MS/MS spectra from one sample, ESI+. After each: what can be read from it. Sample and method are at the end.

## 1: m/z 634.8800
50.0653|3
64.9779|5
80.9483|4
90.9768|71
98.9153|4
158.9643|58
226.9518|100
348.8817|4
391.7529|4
Likely inorganic or metal-containing ion. Eluted at 11.8 min.

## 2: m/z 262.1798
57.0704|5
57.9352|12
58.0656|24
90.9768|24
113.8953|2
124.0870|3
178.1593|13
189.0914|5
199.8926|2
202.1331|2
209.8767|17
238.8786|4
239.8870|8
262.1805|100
Ion formula C16H24NO2+; adduct and structure open. This scan alone may not settle the call. Eluted at 11.8 min.

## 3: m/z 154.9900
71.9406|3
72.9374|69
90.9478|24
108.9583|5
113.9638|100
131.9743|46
Likely inorganic or metal-containing ion. Eluted at 11.8 min.

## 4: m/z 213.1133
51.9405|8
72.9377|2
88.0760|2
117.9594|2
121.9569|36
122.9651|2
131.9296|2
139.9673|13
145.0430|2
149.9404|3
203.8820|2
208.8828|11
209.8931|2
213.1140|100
Likely inorganic or metal-containing ion. This scan alone may not settle the call. Eluted at 11.8 min.

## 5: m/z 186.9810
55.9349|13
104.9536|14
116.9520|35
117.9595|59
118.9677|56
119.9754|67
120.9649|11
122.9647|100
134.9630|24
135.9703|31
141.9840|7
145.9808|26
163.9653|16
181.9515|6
Likely inorganic or metal-containing ion. Eluted at 11.8 min.

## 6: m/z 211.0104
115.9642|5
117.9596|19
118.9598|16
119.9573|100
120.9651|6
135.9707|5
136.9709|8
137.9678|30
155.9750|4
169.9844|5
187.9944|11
Likely inorganic or metal-containing ion. Eluted at 11.8 min.

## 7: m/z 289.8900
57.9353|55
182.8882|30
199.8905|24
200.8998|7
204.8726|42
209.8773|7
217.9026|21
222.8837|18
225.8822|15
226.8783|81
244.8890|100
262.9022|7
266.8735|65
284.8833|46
Likely inorganic or metal-containing ion. Eluted at 11.8 min.

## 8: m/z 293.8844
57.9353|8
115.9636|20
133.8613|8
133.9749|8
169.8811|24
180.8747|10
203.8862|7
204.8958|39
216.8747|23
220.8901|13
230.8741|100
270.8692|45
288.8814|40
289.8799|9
Likely inorganic or metal-containing ion. Eluted at 11.8 min.

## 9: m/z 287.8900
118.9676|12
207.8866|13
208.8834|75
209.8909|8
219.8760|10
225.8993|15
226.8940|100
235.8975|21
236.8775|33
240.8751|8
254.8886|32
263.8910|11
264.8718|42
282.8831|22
Likely inorganic or metal-containing ion. Eluted at 11.9 min.

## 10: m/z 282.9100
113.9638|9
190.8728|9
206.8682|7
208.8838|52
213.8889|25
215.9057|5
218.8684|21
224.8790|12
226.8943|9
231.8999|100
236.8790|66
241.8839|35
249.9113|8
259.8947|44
Likely inorganic or metal-containing ion. Eluted at 11.9 min.

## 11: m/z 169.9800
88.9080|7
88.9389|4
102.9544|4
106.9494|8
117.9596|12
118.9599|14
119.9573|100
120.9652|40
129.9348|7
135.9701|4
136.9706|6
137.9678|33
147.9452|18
Likely inorganic or metal-containing ion. Eluted at 11.9 min.

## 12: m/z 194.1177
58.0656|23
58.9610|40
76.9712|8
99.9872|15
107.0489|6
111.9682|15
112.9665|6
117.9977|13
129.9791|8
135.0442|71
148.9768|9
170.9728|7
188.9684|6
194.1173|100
Likely formula C11H15NO2 ([M+H]+, ion C11H16NO2+). Eluted at 11.9 min.

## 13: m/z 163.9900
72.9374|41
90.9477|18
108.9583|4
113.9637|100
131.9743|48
Likely inorganic or metal-containing ion. Eluted at 11.9 min.

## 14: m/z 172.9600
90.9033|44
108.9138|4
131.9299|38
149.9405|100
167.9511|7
Likely inorganic or metal-containing ion. Eluted at 11.9 min.

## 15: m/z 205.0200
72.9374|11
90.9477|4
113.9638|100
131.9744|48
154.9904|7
Likely inorganic or metal-containing ion. Eluted at 11.9 min.

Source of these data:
Instrument: Q Exactive
Run type: blank
Method: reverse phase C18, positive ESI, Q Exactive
Data set: ABX 3D Mouse Plates 1-16
Keywords: 3DMouse
